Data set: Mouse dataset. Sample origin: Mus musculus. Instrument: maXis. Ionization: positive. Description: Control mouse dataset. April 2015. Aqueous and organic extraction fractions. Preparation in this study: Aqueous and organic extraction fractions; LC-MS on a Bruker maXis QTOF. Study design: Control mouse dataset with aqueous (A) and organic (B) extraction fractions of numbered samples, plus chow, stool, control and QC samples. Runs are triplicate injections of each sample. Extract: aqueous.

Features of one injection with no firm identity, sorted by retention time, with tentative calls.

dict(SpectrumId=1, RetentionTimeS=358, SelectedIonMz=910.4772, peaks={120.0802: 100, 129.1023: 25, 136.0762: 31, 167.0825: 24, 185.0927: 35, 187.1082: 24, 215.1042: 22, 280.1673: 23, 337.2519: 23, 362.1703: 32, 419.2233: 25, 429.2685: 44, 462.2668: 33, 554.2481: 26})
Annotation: By mass alone: 136.0762 C8H10NO+.

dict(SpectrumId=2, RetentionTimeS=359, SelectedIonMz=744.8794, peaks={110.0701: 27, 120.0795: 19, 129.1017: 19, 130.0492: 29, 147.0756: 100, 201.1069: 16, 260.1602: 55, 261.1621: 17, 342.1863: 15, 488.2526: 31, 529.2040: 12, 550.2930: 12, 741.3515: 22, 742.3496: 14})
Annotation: By mass alone: 147.0756 C5H11N2O3+, 130.0492 C5H8NO3+.

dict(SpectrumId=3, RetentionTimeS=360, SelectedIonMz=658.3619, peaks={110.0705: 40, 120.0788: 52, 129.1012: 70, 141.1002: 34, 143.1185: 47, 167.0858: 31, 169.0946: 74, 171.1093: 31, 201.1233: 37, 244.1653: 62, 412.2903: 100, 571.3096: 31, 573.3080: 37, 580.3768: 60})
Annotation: By mass alone: 143.1185 C7H15N2O+, 110.0705 C5H8N3+.

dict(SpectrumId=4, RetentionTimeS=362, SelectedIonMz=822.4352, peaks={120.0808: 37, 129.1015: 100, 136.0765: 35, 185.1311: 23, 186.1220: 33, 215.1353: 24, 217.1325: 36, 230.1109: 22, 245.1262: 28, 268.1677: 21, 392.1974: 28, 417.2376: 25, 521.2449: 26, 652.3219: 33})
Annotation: Not annotated.

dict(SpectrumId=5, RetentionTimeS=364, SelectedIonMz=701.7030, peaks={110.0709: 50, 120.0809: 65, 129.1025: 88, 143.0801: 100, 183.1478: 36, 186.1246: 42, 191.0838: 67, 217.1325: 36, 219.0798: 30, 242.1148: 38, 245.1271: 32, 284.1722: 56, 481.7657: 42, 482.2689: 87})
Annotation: Unknown.

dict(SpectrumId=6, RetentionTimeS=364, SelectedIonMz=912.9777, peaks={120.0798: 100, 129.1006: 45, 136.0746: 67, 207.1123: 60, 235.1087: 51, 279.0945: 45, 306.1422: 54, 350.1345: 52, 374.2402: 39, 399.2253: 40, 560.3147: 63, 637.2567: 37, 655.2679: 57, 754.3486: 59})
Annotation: No confident match or formula.

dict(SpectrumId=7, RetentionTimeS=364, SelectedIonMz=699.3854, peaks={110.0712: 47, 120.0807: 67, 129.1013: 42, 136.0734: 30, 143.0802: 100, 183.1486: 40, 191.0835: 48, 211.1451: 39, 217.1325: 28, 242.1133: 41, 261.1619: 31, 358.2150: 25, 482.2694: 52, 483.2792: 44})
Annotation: No annotation.

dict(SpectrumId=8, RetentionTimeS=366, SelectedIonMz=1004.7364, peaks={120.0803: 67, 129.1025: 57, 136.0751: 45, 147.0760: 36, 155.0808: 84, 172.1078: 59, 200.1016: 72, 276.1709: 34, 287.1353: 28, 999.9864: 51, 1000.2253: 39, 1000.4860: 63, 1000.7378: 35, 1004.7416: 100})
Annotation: By mass alone: 147.0760 C5H11N2O3+.

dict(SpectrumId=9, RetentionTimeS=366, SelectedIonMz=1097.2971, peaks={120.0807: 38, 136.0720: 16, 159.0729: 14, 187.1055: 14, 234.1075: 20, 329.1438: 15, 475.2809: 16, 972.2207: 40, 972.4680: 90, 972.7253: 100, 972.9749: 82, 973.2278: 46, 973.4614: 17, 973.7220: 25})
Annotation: Not annotated.

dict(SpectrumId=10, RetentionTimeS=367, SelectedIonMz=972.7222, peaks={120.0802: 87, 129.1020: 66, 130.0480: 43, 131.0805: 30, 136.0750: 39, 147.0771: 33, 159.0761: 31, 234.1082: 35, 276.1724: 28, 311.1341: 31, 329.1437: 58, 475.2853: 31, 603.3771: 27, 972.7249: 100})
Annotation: By mass alone: 159.0761 C6H11N2O3+, 131.0805 C5H11N2O2+.

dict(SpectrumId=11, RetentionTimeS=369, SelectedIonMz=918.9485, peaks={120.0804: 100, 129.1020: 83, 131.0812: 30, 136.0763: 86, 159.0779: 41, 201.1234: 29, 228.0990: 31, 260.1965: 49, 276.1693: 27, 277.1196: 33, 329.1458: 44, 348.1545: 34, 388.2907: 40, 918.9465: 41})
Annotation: By mass alone: 136.0763 C8H10NO+, 131.0812 C5H11N2O2+.

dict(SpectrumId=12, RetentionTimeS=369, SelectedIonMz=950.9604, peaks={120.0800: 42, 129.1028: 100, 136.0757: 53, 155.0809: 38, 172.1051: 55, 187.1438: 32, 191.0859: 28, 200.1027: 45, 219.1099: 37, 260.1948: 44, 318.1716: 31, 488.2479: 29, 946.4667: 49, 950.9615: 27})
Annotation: By mass alone: 136.0757 C8H10NO+.

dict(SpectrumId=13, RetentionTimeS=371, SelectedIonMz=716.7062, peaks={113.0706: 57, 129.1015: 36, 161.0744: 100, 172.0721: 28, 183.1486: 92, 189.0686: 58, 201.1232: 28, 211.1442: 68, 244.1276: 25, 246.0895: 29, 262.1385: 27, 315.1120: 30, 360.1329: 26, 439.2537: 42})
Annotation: By mass alone: 113.0706 C5H9N2O+.

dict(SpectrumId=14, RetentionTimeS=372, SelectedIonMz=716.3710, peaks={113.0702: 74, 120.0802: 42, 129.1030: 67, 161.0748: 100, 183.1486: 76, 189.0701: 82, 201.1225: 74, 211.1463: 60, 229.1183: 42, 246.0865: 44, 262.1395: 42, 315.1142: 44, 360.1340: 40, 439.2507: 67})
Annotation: By mass alone: 113.0702 C5H9N2O+.

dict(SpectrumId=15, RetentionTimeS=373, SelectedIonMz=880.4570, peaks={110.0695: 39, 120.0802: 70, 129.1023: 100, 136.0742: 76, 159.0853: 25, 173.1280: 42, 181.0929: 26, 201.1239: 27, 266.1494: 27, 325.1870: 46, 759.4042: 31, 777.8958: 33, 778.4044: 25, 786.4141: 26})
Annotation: Unassigned.

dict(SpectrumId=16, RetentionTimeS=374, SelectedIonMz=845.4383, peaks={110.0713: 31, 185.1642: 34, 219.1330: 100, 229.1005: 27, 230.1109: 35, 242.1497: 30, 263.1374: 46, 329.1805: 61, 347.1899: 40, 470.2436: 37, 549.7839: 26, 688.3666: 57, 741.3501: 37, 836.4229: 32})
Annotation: No confident match or formula.

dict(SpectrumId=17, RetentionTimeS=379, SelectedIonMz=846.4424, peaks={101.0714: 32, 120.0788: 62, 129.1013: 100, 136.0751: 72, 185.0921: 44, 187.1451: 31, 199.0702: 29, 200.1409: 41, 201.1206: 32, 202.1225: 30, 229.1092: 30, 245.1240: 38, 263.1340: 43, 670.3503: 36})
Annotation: By mass alone: 101.0714 C4H9N2O+.

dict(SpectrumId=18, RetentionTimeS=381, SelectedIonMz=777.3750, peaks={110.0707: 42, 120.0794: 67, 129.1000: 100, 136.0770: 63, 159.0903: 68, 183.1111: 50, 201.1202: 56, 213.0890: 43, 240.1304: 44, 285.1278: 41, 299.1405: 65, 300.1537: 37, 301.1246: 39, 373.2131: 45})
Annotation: By mass alone: 110.0707 C5H8N3+.

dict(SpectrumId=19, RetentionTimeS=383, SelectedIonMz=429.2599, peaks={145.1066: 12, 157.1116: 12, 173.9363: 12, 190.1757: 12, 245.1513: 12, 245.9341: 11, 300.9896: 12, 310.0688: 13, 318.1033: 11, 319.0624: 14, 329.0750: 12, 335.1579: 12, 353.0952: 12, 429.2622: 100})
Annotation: Best ion formula, uncertain: C24H38NaO5+. A better scan would help confirm this. Much of the strong signal is not assigned to this ion.

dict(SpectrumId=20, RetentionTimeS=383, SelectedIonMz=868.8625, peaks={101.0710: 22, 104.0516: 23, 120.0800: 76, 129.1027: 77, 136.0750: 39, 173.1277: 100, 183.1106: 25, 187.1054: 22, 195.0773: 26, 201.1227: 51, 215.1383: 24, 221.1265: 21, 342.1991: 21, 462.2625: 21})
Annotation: By mass alone: 101.0710 C4H9N2O+.

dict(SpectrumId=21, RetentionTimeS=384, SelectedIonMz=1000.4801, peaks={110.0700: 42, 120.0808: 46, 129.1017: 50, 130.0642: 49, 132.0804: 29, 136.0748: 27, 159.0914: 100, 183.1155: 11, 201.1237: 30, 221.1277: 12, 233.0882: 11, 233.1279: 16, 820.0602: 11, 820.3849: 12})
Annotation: By mass alone: 159.0914 C10H11N2+, 132.0804 C9H10N+, 130.0642 C9H8N+.

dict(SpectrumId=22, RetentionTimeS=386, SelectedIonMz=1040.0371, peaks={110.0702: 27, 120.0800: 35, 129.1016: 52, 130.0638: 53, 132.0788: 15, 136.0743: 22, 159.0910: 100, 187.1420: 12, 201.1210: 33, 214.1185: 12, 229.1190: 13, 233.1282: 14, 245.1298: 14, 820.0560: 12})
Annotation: By mass alone: 159.0910 C10H11N2+, 110.0702 C5H8N3+.

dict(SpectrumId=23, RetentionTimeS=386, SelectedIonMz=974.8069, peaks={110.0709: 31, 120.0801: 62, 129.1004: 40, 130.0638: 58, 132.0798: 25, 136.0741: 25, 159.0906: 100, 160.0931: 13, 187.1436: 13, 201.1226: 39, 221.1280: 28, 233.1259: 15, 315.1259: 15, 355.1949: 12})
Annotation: By mass alone: 159.0906 C10H11N2+, 132.0798 C9H10N+.

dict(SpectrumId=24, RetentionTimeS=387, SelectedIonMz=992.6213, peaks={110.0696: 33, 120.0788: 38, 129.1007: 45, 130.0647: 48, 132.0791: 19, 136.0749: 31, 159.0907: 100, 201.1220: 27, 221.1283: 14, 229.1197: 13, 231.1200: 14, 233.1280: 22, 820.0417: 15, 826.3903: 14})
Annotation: By mass alone: 159.0907 C10H11N2+, 130.0647 C9H8N+.

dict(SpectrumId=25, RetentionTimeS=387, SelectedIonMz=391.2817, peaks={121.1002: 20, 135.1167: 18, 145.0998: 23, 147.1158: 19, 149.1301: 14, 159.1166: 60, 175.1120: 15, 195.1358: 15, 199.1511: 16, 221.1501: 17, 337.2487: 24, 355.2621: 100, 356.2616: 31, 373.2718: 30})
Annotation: Best ion formula, uncertain: C24H39O4+.
Peak formulas, by exact mass: 121.1002: C9H13+; 135.1167: C10H15+; 145.0998: C11H13+; 147.1158: C11H15+; 159.1166: C12H15+; 175.1120: C12H15O+; 355.2621: C24H35O2+ (2 H2O lost); 373.2718: C24H37O3+ (H2O lost)

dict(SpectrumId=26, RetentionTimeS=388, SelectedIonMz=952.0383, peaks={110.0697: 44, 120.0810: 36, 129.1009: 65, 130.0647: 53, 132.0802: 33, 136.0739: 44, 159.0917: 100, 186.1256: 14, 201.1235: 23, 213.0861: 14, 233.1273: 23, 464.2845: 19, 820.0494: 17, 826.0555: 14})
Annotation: By mass alone: 132.0802 C9H10N+, 130.0647 C9H8N+.

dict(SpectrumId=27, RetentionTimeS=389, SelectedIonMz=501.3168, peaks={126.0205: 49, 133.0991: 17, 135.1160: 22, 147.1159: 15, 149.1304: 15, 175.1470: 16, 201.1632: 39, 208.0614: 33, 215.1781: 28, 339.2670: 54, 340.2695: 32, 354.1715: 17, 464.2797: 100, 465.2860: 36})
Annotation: By mass alone: 147.1159 C11H15+, 135.1160 C10H15+.

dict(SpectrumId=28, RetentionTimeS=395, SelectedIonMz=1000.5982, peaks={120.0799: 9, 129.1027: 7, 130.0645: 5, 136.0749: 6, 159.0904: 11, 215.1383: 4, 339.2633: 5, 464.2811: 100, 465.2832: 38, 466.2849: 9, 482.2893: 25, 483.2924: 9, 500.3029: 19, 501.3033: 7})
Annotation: The ion is C52H91N2O12S2+. What was isolated is the M+1 isotope of that ion.

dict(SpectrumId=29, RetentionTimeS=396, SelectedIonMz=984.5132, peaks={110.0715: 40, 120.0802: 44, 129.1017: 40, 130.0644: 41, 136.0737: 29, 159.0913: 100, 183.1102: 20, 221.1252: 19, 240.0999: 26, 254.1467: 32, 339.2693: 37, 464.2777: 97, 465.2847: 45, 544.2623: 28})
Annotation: Best ion formula, uncertain: C49H78NO19+. Another ion of the same compound would help confirm this.
Peak formulas, by exact mass: 130.0644: C9H8N+; 240.0999: C15H14NO2+; 339.2693: C24H35O+; 464.2777: C29H38NO4+; 465.2847: C26H41O7+; 544.2623: C22H42NO14+
